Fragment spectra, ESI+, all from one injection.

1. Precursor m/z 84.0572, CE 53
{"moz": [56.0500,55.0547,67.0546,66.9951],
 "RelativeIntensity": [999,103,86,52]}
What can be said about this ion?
Ion C3H6N3+, likely [M+H]+ of C3H5N3; structure open. The spectrum may be mixed. RT 16.4 min.

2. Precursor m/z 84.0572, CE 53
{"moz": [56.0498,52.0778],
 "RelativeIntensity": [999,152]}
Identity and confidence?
Ion C3H6N3+, likely [M+H]+ of C3H5N3; structure open. The spectrum may be mixed. RT 22.2 min.

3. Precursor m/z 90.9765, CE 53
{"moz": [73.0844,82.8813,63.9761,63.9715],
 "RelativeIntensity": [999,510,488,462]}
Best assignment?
Reads as inorganic or metal-containing ion. Confidence 0.65. RT 23.7 min.

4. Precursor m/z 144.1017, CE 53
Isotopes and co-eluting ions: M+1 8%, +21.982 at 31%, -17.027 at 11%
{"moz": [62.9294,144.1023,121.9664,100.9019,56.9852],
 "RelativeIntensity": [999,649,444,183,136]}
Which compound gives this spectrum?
Ion formula C7H14NO2+; adduct and structure open. Some main peaks are unassigned, so the spectrum may be mixed. RT 27.7 min.

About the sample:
Organism or sample type: Rattus norvegicus
MS platform: Thermo Q Exactive Orbitrap
Preparation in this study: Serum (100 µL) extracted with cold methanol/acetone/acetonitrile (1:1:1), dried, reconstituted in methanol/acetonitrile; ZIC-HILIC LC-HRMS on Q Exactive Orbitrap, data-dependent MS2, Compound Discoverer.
Dose: 15 mg/kg/day
Time: 3 weeks treatment
Material: serum
Health: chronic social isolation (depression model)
Treatment: fluoxetine
Dataset: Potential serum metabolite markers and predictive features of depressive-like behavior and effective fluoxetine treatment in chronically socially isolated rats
